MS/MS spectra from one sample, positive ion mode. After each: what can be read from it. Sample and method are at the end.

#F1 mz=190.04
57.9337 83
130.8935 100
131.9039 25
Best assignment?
Likely inorganic or metal-containing ion. This scan alone may not settle the call. Retention 956 s.

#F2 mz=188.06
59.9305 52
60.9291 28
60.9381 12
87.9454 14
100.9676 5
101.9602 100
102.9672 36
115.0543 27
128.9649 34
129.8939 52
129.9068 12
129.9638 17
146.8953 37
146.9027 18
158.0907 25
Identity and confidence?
Likely inorganic or metal-containing ion. Retention 972 s.

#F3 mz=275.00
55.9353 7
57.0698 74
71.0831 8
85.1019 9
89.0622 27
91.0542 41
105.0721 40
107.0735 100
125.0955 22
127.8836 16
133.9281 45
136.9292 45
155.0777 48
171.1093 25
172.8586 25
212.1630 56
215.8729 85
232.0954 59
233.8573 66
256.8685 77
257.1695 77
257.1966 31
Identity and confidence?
Low-mass fragments fit 57.0698 C4H9+. No confident formula. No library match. Retention 963 s.

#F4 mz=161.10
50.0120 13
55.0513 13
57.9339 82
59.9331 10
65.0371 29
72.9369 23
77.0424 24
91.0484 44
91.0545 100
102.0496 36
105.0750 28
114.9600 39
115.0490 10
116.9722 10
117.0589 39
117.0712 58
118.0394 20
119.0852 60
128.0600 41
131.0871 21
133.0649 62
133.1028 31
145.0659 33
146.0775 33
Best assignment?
No confident formula. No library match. Retention 967 s.

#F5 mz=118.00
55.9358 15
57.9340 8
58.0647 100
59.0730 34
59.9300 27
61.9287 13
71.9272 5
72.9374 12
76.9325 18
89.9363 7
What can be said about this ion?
Likely inorganic or metal-containing ion. This scan alone may not settle the call. Retention 962 s.

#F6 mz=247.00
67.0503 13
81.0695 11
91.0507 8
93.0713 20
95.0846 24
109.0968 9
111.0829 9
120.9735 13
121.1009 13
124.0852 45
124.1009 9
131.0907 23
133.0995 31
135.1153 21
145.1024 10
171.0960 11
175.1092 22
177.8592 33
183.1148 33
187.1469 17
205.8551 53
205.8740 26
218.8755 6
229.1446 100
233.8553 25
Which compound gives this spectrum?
Likely inorganic or metal-containing ion. This scan alone may not settle the call. Retention 966 s.

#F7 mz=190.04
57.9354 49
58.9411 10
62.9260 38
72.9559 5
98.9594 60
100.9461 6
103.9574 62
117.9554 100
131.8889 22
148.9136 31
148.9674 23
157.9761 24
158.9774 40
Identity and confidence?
Likely inorganic or metal-containing ion. This scan alone may not settle the call. Retention 959 s.

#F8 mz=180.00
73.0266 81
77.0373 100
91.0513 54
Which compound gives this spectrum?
Likely inorganic or metal-containing ion. This scan alone may not settle the call. Retention 981 s.

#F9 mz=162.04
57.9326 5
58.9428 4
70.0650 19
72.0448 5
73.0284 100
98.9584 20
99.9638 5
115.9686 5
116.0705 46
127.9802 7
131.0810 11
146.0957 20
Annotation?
Low-mass fragments fit 73.0284 C3H5O2+. No confident formula. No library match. Retention 974 s.

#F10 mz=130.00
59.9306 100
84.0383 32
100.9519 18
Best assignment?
Likely inorganic or metal-containing ion. This scan alone may not settle the call. Retention 952 s.

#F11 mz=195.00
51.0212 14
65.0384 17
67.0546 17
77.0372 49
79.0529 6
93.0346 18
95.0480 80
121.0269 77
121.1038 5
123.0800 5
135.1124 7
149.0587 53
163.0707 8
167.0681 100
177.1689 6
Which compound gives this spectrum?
No confident formula. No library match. Retention 960 s.

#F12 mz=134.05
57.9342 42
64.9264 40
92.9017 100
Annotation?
Likely inorganic or metal-containing ion. Retention 964 s.

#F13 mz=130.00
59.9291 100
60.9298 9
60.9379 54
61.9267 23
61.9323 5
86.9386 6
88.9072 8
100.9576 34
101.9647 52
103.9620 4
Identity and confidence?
Likely inorganic or metal-containing ion. Retention 963 s.

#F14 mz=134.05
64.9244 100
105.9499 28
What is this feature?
Likely inorganic or metal-containing ion. Retention 951 s.

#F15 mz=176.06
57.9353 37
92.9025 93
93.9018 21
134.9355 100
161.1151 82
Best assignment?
Likely inorganic or metal-containing ion. This scan alone may not settle the call. Retention 961 s.

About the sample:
Source: Mus musculus
MS platform: ABI Sciex 5600 TripleTOF
Study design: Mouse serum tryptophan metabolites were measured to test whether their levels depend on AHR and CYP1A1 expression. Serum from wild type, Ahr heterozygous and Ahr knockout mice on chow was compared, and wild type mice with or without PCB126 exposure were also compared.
Treatment: none (chow diet)
Material: serum
Genotype: wild type
Run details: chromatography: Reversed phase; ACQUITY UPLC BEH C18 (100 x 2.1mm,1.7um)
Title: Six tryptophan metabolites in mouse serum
